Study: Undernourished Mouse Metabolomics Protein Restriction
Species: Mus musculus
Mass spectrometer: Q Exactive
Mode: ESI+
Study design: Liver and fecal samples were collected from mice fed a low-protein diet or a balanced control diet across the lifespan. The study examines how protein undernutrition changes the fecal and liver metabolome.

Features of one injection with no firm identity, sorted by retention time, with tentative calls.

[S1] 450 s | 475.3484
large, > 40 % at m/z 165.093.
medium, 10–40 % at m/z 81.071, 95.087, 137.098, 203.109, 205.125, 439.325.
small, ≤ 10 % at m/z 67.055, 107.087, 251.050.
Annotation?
Precursor loses 2 H2O to 439.325. Small ions: 67.055 C5H7+. No confident formula. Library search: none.

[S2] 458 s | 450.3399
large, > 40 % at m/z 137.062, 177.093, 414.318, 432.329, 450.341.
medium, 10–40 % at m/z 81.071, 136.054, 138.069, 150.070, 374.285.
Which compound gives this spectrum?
Precursor loses H2O to 432.329, 2 H2O to 414.318. No confident formula. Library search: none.

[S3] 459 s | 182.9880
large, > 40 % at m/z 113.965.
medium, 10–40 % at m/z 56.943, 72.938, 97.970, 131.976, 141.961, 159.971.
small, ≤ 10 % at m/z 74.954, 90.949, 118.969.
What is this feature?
Reads as inorganic or metal-containing ion.

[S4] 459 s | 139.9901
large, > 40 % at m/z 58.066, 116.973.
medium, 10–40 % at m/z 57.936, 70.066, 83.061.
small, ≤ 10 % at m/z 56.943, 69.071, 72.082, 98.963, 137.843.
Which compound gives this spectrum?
Reads as inorganic or metal-containing ion. This scan alone may not settle the call.

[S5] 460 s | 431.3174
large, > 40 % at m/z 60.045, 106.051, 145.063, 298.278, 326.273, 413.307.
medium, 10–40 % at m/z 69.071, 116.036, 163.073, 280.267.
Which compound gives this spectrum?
Best ion formula, uncertain: C27H43O4+. The call may need more than this one scan. Much of the strong signal is not assigned to this ion.

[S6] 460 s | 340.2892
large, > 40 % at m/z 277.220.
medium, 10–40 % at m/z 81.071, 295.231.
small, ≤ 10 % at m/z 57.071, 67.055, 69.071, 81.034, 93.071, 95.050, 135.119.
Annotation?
Precursor loses C2H7N to 295.231. Small ions: 69.071 C5H9+. No confident formula. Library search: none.

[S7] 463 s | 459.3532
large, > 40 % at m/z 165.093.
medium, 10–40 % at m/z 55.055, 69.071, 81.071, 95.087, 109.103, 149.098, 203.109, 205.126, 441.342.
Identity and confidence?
Precursor loses H2O to 441.342. Small ions: 55.055 C4H7+. No confident formula. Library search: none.

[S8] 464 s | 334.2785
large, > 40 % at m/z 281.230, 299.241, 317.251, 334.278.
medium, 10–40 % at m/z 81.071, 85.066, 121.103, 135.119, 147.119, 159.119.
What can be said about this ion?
Precursor loses NH3 to 317.251, H2O + NH3 to 299.241. No confident formula. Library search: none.

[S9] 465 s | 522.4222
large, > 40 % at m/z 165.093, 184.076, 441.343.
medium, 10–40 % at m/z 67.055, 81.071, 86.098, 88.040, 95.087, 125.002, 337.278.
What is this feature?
No confident formula. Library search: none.

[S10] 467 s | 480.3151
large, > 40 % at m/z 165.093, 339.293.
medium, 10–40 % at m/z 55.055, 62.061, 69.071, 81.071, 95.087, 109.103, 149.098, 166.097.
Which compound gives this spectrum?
Best ion formula, uncertain: C27H46NO4S+. The call may need more than this one scan.

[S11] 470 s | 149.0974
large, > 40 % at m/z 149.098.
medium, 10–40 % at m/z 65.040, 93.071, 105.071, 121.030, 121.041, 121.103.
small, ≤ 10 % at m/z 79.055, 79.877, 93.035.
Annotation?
Precursor loses CO to 121.103, C4H8 to 93.035. No confident formula. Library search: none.

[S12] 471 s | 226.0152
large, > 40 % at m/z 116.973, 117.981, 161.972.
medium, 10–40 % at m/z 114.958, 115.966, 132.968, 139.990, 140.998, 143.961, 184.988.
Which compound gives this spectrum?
Reads as inorganic or metal-containing ion.

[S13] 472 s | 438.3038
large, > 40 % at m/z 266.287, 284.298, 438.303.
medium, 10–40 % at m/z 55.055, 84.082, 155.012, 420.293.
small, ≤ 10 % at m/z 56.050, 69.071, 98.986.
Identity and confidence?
Precursor loses H2O to 420.293. No confident formula. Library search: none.

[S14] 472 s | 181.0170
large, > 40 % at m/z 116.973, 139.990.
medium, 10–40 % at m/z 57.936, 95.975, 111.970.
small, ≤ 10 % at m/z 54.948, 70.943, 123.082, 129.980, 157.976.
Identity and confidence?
Reads as inorganic or metal-containing ion.

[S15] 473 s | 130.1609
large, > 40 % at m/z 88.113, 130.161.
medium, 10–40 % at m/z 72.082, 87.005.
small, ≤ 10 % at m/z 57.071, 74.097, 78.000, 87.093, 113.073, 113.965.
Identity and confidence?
Precursor loses C3H6 to 88.113, C4H8 to 74.097. No confident formula. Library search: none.

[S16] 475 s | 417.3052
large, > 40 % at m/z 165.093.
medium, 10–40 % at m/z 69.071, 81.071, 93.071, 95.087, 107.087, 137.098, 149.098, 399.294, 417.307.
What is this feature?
Precursor loses H2O to 399.294. No confident formula. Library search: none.

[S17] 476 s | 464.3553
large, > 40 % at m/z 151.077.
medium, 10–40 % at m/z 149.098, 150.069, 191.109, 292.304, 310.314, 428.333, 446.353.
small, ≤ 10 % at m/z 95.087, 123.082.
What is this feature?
Precursor loses 2 H2O to 428.333. No confident formula. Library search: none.

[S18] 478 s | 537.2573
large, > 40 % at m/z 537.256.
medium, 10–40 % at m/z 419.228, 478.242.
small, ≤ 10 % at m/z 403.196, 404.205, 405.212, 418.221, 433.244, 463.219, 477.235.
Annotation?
Precursor loses C2H4O2 to 477.235. Tentative formulas, best first: C24H41O13+ (score 0.55, explains 89%). Top candidate: [M+H]+ of C24H40O13. Assuming C24H41O13+: main product ions: 477.235 C22H37O11+, 463.219 C21H35O11+, 433.244 C21H37O9+, 419.228 C20H35O9+, 405.212 C19H33O9+, 403.196 C19H31O9+. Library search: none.

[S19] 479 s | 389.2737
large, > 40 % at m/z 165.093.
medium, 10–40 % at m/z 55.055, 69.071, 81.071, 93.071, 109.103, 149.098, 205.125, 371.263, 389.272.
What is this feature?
Precursor loses H2O to 371.263. No confident formula. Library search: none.

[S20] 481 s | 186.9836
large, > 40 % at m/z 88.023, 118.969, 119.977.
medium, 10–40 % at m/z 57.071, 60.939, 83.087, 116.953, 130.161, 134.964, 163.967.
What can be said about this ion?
Reads as inorganic or metal-containing ion.

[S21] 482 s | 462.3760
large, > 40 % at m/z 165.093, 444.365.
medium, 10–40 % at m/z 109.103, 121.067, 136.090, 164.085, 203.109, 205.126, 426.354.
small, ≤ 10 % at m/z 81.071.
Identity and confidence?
Precursor loses H2O to 444.365, 2 H2O to 426.354. No confident formula. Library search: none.

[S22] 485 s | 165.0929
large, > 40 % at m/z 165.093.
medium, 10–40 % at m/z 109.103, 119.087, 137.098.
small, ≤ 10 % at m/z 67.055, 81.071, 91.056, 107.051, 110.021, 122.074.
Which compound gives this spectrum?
Precursor loses CO to 137.098, CH2O2 to 119.087. Small ions: 67.055 C5H7+. No confident formula. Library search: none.

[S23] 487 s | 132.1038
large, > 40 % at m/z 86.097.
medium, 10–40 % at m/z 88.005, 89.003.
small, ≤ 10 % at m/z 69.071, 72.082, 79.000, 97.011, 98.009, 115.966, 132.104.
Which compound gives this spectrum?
Precursor loses CH2O2 to 86.097. Small ions: 69.071 C5H9+. No confident formula. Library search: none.

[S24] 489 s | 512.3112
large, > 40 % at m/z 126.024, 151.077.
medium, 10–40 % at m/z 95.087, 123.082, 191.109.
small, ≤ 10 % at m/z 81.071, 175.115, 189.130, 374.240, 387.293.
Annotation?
Ion formula C25H48NNaO6P+; adduct and structure open. Another ion of the same compound would help confirm this. Much of the strong signal is not assigned to this ion.

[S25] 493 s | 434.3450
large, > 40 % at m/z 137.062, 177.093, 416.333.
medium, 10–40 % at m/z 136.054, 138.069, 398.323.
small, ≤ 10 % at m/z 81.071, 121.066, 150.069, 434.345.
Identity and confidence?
Precursor loses H2O to 416.333, 2 H2O to 398.323. No confident formula. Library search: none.

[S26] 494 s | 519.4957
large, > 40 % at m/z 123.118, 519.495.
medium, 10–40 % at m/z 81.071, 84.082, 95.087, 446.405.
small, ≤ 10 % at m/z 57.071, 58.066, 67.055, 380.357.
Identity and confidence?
Small ions: 58.066 C3H8N+. No confident formula. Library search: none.

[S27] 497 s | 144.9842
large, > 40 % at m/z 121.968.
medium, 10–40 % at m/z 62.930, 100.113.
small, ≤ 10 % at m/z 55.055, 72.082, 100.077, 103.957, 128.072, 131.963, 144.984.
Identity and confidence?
Reads as inorganic or metal-containing ion.

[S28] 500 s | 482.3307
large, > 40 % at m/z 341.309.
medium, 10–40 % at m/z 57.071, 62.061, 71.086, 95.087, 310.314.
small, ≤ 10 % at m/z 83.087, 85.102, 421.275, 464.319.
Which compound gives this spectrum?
Best ion formula, uncertain: C27H48NO4S+. The call may need more than this one scan.
Possible structures for C27H47NO4S [M+H]+ (probability): 0.12 CC(CCC(=O)NCCS(C)=O)C1CCC2C3C(O)CC4CC(O)CCC4(C)C3CCC12C; 0.08 CC(CCC(=O)NCCS(C)=O)C1CCC2C3CCC4CC(O)CCC4(C)C3CC(O)C12C; 0.80 something else
Peak formulas, by exact mass: 464.319: C27H46NO3S+; 341.309: C24H39N+•; 71.086: C5H11+; 57.071: C4H9+

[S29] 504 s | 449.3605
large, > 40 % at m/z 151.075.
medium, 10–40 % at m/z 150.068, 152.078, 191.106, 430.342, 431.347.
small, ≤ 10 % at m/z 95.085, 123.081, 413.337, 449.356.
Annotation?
C28H49O4+; most likely C28H48O4 as [M+H]+. No structure assigned. This scan alone may not settle the call.
Peak formulas, by exact mass: 430.342: C28H46O3+•; 191.106: C12H15O2+; 151.075: C9H11O2+; 150.068: C9H10O2+•; 123.081: C8H11O+; 95.085: C7H11+

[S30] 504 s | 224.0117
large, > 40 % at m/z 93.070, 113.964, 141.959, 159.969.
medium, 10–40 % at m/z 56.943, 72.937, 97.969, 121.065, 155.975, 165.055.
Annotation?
Reads as inorganic or metal-containing ion.

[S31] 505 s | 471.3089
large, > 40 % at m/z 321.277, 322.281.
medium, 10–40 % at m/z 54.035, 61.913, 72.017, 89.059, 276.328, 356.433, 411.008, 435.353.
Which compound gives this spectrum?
Best ion formula, uncertain: C24H48KO6+. Another ion of the same compound would help confirm this.

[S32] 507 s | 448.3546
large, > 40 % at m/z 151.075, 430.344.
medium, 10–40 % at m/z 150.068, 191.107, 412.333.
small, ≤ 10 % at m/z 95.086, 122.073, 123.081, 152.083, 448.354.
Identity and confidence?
Precursor loses H2O to 430.344, 2 H2O to 412.333. Tentative formulas, best first: C26H46N3O3+ (score 0.83, explains 100%). Top candidate: [M+H]+ of C26H45N3O3. Assuming C26H46N3O3+: main product ions: 430.344 C26H44N3O2+, 412.333 C26H42N3O+, 191.107 C12H15O2+, 151.075 C9H11O2+, 123.081 C8H11O+, 95.086 C7H11+. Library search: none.

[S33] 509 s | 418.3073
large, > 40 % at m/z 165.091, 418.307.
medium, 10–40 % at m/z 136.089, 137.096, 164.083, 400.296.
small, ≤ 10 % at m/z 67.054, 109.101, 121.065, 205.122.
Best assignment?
Precursor loses H2O to 400.296. Tentative formulas, best first: C24H40N3O3+ (score 0.86, explains 84%). Top candidate: [M+H]+ of C24H39N3O3. Assuming C24H40N3O3+: peaks explained: 400.296 C24H38N3O2+, 205.122 C13H17O2+, 165.091 C10H13O2+, 137.096 C9H13O+, 121.065 C8H9O+, 109.101 C8H13+. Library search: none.

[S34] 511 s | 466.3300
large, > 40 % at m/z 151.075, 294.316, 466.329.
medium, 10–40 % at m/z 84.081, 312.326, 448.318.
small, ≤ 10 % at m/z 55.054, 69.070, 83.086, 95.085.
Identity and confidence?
Tentatively the lipid LPE O-18:1 (C23H48NO6P, [M+H]+).
Peak formulas, by exact mass: 466.329: C23H49NO6P+ precursor; 448.318: C23H47NO5P+; 312.326: C20H42NO+; 294.316: C20H40N+; 151.075: C9H11O2+; 95.085: C7H11+; 84.081: C5H10N+; 83.086: C6H11+; 69.070: C5H9+; 55.054: C4H7+
